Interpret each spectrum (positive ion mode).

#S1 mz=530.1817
productMz = 189.0551 i = 31 ion = C11H9O3+,
productMz = 243.1007 i = 20 ion = C15H15O3+,
productMz = 259.0963 i = 27 ion = C15H15O4+,
productMz = 269.2088 i = 60,
productMz = 285.0622 i = 51 ion = C15H11NO5+•,
productMz = 286.0703 i = 18 ion = C15H12NO5+,
productMz = 288.0815 i = 37,
productMz = 291.1934 i = 16,
productMz = 300.0854 i = 30 ion = C16H14NO5+,
productMz = 324.0869 i = 18 ion = C18H14NO5+,
productMz = 339.1064 i = 27 ion = C16H19O8+,
productMz = 354.1340 i = 60 ion = C20H20NO5+,
productMz = 355.1374 i = 26,
productMz = 427.0706 i = 40,
productMz = 442.0911 i = 33 ion = C25H16NO7+ loss of C5H12O,
productMz = 474.1193 i = 100 ion = C26H20NO8+ loss of C4H8,
productMz = 475.1252 i = 39,
productMz = 530.1801 i = 67 ion = precursor
ID: Tentatively COc1cc2oc(=O)ccc2cc1C(C=C(C)C)c1c(OC)cc2[nH]c3c(OC)c(O)ccc3c(=O)c2c1O or a related isomer (C30H27NO8, [M+H]+). Likely class: Quinolines and derivatives. RT 6.8 min.

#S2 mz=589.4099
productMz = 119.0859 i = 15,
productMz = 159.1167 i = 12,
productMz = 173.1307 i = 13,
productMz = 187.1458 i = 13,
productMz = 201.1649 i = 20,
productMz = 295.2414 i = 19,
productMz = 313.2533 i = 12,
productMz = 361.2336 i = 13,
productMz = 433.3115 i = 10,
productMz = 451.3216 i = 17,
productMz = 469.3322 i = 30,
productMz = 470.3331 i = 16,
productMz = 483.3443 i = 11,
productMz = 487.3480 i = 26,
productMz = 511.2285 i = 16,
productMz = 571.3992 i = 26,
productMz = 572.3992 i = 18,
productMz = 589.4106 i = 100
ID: Best ion formula, uncertain: C35H57O7+. A better scan would help confirm this. RT 6.9 min.

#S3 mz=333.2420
productMz = 81.0691 i = 48 ion = C6H9+,
productMz = 93.0689 i = 6 ion = C7H9+,
productMz = 95.0850 i = 45 ion = C7H11+,
productMz = 107.0852 i = 9 ion = C8H11+,
productMz = 109.0999 i = 28,
productMz = 121.0992 i = 6,
productMz = 123.1160 i = 22 ion = C9H15+,
productMz = 133.1008 i = 6 ion = C10H13+,
productMz = 135.1174 i = 6 ion = C10H15+,
productMz = 137.1332 i = 10,
productMz = 149.1324 i = 6 ion = C11H17+,
productMz = 151.1469 i = 6,
productMz = 153.0908 i = 6 ion = C9H13O2+,
productMz = 159.1182 i = 5,
productMz = 171.1160 i = 6 ion = C13H15+,
productMz = 277.1771 i = 6,
productMz = 315.2317 i = 14 ion = C21H31O2+ loss of H2O,
productMz = 333.2429 i = 100 ion = precursor
ID: Ion C21H33O3+, likely [M+H]+ of C21H32O3; structure open. RT 7.5 min.

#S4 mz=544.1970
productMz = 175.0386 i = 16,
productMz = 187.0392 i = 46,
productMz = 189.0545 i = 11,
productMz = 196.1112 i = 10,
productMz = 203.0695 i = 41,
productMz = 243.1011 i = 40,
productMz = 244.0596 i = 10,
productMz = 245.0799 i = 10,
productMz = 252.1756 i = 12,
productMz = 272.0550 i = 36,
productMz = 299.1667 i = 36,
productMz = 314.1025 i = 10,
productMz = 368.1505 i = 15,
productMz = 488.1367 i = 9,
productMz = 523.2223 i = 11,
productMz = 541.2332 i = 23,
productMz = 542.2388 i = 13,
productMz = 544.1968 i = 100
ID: Tentative formulas, best first: C31H30NO8+ (70% of fragment height). The first would be C31H29NO8 as [M+H]+. Assuming C31H30NO8+: peaks explained: 314.1025 C17H16NO5+, 272.0550 C14H10NO5+, 245.0799 C14H13O4+, 244.0596 C13H10NO4+, 243.1011 C15H15O3+, 203.0695 C12H11O3+, 196.1112 C14H14N+, 189.0545 C11H9O3+, 187.0392 C11H7O3+, 175.0386 C10H7O3+. RT 8.1 min.

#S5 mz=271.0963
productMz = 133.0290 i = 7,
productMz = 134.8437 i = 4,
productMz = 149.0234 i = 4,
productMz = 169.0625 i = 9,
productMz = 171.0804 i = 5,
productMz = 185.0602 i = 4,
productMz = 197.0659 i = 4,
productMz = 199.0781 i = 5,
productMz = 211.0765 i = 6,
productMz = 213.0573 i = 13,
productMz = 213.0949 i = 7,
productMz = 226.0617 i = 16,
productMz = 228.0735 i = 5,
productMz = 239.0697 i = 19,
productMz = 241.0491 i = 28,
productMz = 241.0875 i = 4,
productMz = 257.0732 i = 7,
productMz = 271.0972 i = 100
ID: Composition C16H15O4+; not identified further. RT 8.3 min.

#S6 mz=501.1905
productMz = 187.0390 i = 4,
productMz = 189.0537 i = 18 ion = C11H9O3+,
productMz = 190.0550 i = 3,
productMz = 191.0348 i = 4,
productMz = 201.0557 i = 5,
productMz = 205.0487 i = 5 ion = C11H9O4+,
productMz = 217.0486 i = 9 ion = C12H9O4+,
productMz = 227.0677 i = 5,
productMz = 229.0482 i = 6 ion = C13H9O4+,
productMz = 243.1019 i = 41 ion = C15H15O3+,
productMz = 244.1037 i = 7,
productMz = 259.0960 i = 84 ion = C15H15O4+,
productMz = 260.0990 i = 19,
productMz = 473.1908 i = 3,
productMz = 481.3665 i = 4,
productMz = 498.3638 i = 3,
productMz = 499.3760 i = 100,
productMz = 501.1905 i = 63 ion = precursor
ID: Best ion formula, uncertain: C30H29O7+. RT 8.5 min.

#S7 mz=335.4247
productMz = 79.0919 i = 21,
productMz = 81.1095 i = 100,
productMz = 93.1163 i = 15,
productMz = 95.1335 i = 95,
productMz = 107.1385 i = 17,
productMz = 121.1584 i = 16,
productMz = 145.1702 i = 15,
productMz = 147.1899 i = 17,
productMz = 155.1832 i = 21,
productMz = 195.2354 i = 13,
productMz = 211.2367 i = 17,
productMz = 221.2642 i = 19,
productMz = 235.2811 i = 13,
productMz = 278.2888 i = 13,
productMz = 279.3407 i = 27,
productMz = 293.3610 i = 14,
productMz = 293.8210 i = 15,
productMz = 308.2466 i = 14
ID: No annotation. RT 8.6 min.

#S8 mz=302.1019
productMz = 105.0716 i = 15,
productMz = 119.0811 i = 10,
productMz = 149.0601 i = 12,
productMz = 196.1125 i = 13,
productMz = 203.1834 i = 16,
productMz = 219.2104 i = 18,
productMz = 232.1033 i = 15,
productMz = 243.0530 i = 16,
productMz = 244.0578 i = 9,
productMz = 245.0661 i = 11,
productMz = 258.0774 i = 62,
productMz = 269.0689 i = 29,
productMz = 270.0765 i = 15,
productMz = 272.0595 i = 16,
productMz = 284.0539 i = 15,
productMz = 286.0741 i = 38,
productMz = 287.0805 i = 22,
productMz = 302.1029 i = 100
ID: Best ion formula, uncertain: C16H16NO5+. RT 9.0 min.

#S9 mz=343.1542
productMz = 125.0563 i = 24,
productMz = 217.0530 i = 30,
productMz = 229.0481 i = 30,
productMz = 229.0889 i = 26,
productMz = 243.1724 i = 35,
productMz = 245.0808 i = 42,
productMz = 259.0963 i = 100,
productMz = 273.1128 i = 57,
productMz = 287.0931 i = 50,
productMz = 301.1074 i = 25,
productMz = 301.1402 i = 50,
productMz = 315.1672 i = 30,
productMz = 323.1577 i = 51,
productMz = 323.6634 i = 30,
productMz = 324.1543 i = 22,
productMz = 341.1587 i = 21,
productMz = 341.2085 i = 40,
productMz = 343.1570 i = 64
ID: Losses from the precursor: C3H6 to 301.1074. RT 9.4 min.

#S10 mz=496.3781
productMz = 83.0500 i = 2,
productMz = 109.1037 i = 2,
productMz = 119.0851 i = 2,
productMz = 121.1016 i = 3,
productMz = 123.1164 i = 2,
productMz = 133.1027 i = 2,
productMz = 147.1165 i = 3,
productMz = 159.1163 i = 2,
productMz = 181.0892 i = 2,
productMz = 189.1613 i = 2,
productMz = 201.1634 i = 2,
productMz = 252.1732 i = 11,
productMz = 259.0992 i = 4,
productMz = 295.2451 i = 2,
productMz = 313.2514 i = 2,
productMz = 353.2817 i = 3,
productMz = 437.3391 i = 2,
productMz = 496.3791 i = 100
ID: Best ion formula, uncertain: C32H50NO3+. RT 9.8 min.

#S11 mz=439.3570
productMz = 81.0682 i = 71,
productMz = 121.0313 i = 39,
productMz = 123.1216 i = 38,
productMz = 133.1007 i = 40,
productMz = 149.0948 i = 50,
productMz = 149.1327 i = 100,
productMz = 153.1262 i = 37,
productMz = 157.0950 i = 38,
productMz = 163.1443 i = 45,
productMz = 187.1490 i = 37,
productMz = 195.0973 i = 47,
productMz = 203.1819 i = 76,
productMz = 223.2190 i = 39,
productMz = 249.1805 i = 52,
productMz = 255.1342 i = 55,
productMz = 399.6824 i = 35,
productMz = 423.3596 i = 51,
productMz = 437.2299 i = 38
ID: Low-mass fragments fit 163.1443 C7H19N2O2+, 149.1327 C11H17+, 133.1007 C10H13+. RT 10.5 min.

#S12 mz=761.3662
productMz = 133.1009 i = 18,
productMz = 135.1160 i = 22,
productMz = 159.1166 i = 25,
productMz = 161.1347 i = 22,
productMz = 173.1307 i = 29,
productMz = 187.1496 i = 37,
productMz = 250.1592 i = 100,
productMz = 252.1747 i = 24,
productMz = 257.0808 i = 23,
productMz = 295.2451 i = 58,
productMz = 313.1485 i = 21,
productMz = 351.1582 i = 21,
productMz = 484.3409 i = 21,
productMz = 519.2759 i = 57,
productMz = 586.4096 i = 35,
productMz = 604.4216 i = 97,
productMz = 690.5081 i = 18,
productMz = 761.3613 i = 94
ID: Low-mass fragments fit 159.1166 C12H15+, 133.1009 C10H13+. RT 10.5 min.

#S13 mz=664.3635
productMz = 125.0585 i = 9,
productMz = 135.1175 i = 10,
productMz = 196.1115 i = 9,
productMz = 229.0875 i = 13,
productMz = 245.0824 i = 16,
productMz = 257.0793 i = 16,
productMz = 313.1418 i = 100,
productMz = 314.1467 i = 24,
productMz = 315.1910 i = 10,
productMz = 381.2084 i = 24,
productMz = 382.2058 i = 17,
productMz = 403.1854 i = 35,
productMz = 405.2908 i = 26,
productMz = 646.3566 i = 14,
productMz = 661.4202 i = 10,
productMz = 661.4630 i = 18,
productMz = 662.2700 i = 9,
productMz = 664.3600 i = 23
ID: Unassigned. RT 10.6 min.

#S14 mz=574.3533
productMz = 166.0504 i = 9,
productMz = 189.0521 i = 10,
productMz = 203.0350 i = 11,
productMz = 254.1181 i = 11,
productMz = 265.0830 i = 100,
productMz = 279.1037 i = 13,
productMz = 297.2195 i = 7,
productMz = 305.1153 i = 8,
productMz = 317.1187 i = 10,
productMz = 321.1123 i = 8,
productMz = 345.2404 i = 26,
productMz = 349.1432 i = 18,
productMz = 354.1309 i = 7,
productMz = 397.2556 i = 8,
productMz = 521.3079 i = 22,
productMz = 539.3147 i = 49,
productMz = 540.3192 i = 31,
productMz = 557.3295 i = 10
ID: Losses from the precursor: H2O + NH3 to 539.3147. RT 10.7 min.

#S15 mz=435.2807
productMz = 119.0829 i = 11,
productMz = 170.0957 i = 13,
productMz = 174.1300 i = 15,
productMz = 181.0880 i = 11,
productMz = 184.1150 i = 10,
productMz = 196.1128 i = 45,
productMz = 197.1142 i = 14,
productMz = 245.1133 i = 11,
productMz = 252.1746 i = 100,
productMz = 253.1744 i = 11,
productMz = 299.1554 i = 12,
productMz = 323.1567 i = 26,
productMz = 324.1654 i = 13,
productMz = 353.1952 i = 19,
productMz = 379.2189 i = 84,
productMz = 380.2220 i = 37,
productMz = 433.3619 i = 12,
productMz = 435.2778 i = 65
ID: Best ion formula, uncertain: C31H35N2+. A better scan would help confirm this. RT 10.7 min.

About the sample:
Source: Citrus sinensis
Instrument: maXis 4G
Preparation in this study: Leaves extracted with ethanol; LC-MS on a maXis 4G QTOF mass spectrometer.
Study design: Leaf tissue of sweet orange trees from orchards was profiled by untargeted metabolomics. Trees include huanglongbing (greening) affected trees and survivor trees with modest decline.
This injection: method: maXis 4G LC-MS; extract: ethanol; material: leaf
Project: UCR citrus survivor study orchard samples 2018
